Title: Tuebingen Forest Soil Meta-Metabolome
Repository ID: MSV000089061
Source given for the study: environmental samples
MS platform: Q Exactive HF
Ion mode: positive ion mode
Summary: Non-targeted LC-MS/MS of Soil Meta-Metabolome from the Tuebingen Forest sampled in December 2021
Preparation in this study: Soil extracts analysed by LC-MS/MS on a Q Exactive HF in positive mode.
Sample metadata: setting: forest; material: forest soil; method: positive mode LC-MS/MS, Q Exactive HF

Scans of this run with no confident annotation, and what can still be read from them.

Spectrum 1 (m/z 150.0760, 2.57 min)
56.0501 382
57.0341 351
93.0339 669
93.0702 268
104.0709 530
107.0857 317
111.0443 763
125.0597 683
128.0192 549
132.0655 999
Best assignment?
Ion C5H12NO4+, likely [M+H]+ of C5H11NO4; structure open. Some main peaks are unassigned, so the spectrum may be mixed.

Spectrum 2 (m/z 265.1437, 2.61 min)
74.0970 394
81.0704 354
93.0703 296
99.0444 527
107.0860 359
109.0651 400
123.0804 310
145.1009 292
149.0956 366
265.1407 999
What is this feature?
Small ions: 123.0804 C8H11O+, 109.0651 C7H9O+, 107.0860 C8H11+, 99.0444 C5H7O2+, 93.0703 C7H9+, 81.0704 C6H9+.

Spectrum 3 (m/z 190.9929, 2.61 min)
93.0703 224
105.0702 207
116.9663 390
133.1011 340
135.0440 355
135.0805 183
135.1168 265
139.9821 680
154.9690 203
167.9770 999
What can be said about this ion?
Reads as inorganic or metal-containing ion. Estimated probability 0.80.

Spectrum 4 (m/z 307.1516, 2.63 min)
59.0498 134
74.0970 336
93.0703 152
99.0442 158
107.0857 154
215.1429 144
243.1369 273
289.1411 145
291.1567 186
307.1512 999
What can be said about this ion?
Ion C15H24NaO5+, likely [M+Na]+ of C15H24O5; structure open. Estimated probability 0.74.
Annotated peaks: 59.0498 C3H7O+; 93.0703 C7H9+; 99.0442 C5H7O2+; 107.0857 C8H11+; 215.1429 C15H19O+ loss of H5NaO4; 243.1369 C14H20NaO2+ loss of CH2O2 + H2O; 289.1411 C15H22NaO4+ loss of H2O; 307.1512 C15H24NaO5+ (precursor)

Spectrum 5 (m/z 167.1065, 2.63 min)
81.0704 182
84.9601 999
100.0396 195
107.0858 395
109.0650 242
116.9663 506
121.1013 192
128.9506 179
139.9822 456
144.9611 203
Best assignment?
Ion C10H15O2+, likely [M+H]+ of C10H14O2; structure open. Some main peaks are unassigned, so the spectrum may be mixed.

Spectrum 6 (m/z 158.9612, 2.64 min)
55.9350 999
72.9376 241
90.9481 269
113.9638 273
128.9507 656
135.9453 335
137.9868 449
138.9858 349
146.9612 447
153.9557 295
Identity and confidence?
Reads as inorganic or metal-containing ion. Estimated probability 0.80.

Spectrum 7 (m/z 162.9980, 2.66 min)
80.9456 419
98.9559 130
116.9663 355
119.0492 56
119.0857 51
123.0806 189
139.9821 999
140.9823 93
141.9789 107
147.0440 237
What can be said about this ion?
Reads as inorganic or metal-containing ion. This scan alone may not settle the call. Estimated probability 0.78.

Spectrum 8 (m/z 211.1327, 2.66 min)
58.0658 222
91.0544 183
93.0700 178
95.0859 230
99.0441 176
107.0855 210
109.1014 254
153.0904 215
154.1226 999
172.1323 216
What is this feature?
Ion C12H19O3+, likely [M+H]+ of C12H18O3; structure open. Estimated probability 0.82.
Annotated peaks: 91.0544 C7H7+; 93.0700 C7H9+; 95.0859 C7H11+; 99.0441 C5H7O2+; 107.0855 C8H11+; 109.1014 C8H13+; 153.0904 C9H13O2+ loss of C3H6O

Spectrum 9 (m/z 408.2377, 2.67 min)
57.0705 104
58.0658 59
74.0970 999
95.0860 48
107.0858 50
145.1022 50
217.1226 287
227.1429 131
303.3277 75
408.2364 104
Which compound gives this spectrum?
Tentative composition C22H34NO6+. Estimated probability 0.61.
Annotated peaks: 57.0705 C4H9+; 58.0658 C3H8N+; 74.0970 C4H12N+; 95.0860 C7H11+; 107.0858 C8H11+; 217.1226 C14H17O2+; 227.1429 C16H19O+; 408.2364 C22H34NO6+ (precursor)

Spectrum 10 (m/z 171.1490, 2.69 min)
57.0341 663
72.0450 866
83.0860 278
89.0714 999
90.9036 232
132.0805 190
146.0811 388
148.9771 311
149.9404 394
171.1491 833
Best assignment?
Ion C9H19N2O+, likely [M+H]+ of C9H18N2O; structure open. Estimated probability 0.71.
Annotated peaks: 57.0341 C3H5O+; 72.0450 C3H6NO+ loss of C6H13N; 83.0860 C6H11+ loss of C3H8N2O; 89.0714 C3H9N2O+ loss of C6H10; 171.1491 C9H19N2O+ (precursor)

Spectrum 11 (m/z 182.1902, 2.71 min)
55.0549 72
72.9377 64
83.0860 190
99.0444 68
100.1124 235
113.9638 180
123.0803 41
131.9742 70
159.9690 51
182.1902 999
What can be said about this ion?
Composition C12H24N+; not identified further.

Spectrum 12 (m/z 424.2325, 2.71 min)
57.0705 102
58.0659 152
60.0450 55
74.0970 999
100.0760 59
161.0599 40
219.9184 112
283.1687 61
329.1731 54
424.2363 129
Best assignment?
Tentative composition C22H34NO7+. This scan alone may not settle the call. Estimated probability 0.75.
Annotated peaks: 57.0705 C4H9+; 58.0659 C3H8N+; 60.0450 C2H6NO+; 74.0970 C4H12N+; 100.0760 C5H10NO+; 161.0599 C10H9O2+; 283.1687 C19H23O2+; 424.2363 C22H34NO7+ (precursor)

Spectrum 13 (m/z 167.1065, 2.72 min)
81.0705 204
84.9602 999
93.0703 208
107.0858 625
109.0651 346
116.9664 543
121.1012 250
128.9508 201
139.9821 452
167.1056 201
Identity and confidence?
Ion C10H15O2+, likely [M+H]+ of C10H14O2; structure open. Some main peaks are unassigned, so the spectrum may be mixed.

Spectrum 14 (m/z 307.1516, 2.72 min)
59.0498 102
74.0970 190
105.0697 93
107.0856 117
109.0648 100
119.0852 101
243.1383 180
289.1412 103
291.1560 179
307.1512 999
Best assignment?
Ion C15H24NaO5+, likely [M+Na]+ of C15H24O5; structure open. Estimated probability 0.76.
Annotated peaks: 59.0498 C3H7O+; 105.0697 C8H9+; 107.0856 C8H11+; 109.0648 C7H9O+; 119.0852 C9H11+; 289.1412 C15H22NaO4+ loss of H2O; 307.1512 C15H24NaO5+ (precursor)

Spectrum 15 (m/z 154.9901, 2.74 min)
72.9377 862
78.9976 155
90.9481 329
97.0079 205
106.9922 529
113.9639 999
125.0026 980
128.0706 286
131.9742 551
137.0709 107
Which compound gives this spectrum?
Probably not a sample metabolite as such: iron adduct ion, FeC4H7N2O+. Estimated probability 0.90.

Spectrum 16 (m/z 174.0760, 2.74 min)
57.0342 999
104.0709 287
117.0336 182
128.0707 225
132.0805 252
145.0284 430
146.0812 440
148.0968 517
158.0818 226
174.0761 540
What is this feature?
Composition C7H12NO4+; not identified further.

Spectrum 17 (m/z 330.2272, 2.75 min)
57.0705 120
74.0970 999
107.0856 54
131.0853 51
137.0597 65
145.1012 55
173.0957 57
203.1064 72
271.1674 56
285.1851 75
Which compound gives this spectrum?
Tentative composition C17H32NO5+. Estimated probability 0.77.
Annotated peaks: 57.0705 C4H9+; 107.0856 C8H11+; 137.0597 C8H9O2+; 173.0957 C12H13O+

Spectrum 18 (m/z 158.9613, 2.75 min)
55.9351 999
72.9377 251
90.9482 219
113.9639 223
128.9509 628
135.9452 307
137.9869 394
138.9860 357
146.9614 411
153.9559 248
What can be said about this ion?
Reads as inorganic or metal-containing ion. Estimated probability 0.80.

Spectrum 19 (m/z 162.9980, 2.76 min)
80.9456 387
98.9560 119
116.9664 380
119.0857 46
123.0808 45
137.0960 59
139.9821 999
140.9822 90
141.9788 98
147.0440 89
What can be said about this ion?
Reads as inorganic or metal-containing ion. Estimated probability 0.80.

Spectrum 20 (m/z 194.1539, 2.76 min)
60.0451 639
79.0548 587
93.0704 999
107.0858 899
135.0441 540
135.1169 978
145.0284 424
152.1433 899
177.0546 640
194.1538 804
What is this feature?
Ion C12H20NO+, likely [M+H]+ of C12H19NO; structure open. Estimated probability 0.79.
Annotated peaks: 60.0451 C2H6NO+; 79.0548 C6H7+; 93.0704 C7H9+; 107.0858 C8H11+ loss of C4H9NO; 152.1433 C10H18N+ loss of C2H2O; 194.1538 C12H20NO+ (precursor)

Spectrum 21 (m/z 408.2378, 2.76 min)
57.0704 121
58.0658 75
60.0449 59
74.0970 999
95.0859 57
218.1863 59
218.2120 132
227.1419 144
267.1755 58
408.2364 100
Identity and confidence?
Tentative composition C22H34NO6+. Estimated probability 0.61.
Annotated peaks: 57.0704 C4H9+; 58.0658 C3H8N+; 60.0449 C2H6NO+; 74.0970 C4H12N+; 95.0859 C7H11+; 218.2120 C12H28NO2+; 267.1755 C19H23O+; 408.2364 C22H34NO6+ (precursor)

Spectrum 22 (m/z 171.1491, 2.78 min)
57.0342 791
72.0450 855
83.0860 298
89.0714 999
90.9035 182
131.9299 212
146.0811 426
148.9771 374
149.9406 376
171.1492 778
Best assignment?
Ion C9H19N2O+, likely [M+H]+ of C9H18N2O; structure open. Estimated probability 0.81.
Annotated peaks: 57.0342 C3H5O+; 72.0450 C3H6NO+ loss of C6H13N; 83.0860 C6H11+ loss of C3H8N2O; 89.0714 C3H9N2O+ loss of C6H10; 171.1492 C9H19N2O+ (precursor)

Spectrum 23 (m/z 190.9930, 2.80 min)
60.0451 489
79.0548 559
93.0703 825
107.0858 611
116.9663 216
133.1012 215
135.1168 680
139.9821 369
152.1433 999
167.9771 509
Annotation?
Reads as inorganic or metal-containing ion. This scan alone may not settle the call. Estimated probability 0.78.

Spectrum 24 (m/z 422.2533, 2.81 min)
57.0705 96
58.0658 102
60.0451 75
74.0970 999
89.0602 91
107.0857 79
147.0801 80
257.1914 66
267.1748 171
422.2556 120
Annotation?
Tentative composition C23H36NO6+. Estimated probability 0.72.
Annotated peaks: 57.0705 C4H9+; 107.0857 C8H11+; 422.2556 C23H36NO6+ (precursor)

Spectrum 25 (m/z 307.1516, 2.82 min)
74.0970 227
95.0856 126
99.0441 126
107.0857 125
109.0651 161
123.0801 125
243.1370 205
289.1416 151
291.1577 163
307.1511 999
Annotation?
Ion C15H24NaO5+, likely [M+Na]+ of C15H24O5; structure open. Estimated probability 0.76.
Annotated peaks: 95.0856 C7H11+; 99.0441 C5H7O2+; 107.0857 C8H11+; 109.0651 C7H9O+; 123.0801 C8H11O+; 289.1416 C15H22NaO4+ loss of H2O; 307.1511 C15H24NaO5+ (precursor)

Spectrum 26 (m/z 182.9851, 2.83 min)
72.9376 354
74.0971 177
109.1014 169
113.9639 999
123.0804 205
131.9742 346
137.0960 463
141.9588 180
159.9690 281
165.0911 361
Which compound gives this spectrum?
Probably not a sample metabolite as such: iron adduct ion, FeC5H7N2O2+. Estimated probability 0.93.

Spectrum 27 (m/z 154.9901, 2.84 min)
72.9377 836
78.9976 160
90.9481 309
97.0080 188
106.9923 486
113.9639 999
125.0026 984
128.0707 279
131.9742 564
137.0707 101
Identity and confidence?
Probably not a sample metabolite as such: iron adduct ion, FeC4H7N2O+. Estimated probability 0.90.

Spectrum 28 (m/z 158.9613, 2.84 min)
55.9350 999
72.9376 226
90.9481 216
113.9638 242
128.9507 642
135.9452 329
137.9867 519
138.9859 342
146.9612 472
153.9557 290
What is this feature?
Reads as inorganic or metal-containing ion. Estimated probability 0.80.

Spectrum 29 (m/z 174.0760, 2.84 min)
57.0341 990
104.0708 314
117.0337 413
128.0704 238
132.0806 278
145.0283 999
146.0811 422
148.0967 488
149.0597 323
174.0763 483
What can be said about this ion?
Tentative composition C7H12NO4+.

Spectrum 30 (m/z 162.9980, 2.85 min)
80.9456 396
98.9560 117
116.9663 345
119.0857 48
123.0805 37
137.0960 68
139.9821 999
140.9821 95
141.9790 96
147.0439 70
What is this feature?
Reads as inorganic or metal-containing ion. Estimated probability 0.80.

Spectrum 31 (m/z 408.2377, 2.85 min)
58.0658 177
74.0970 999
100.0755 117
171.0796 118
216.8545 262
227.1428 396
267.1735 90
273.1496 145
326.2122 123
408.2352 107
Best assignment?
Tentative composition C22H34NO6+. Estimated probability 0.85.
Annotated peaks: 227.1428 C16H19O+; 273.1496 C17H21O3+; 326.2122 C21H28NO2+ loss of CH6O4; 408.2352 C22H34NO6+ (precursor)

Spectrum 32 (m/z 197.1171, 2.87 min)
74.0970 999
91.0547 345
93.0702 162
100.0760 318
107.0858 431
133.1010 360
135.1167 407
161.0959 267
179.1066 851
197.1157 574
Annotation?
Mass differences fit H2O to 179.1066, 2 H2O to 161.0959. Small ions: 107.0858 C8H11+, 93.0702 C7H9+, 91.0547 C7H7+, 74.0970 C4H12N+. Possible markers: 91.0547 (benzyl or tropylium).

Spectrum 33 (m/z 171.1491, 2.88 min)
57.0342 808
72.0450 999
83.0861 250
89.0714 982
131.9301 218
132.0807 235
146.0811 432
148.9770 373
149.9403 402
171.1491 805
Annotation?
Ion C9H19N2O+, likely [M+H]+ of C9H18N2O; structure open. Estimated probability 0.81.
Annotated peaks: 57.0342 C3H5O+; 72.0450 C3H6NO+ loss of C6H13N; 83.0861 C6H11+ loss of C3H8N2O; 89.0714 C3H9N2O+ loss of C6H10; 171.1491 C9H19N2O+ (precursor)

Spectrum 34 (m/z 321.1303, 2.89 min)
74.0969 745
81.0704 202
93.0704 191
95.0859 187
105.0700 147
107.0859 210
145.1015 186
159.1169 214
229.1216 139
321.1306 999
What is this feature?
Ion C15H22NaO6+, likely [M+Na]+ of C15H22O6; structure open. Estimated probability 0.96.
Annotated peaks: 81.0704 C6H9+; 93.0704 C7H9+; 95.0859 C7H11+; 105.0700 C8H9+; 107.0859 C8H11+; 229.1216 C15H17O2+ loss of H5NaO4; 321.1306 C15H22NaO6+ (precursor)
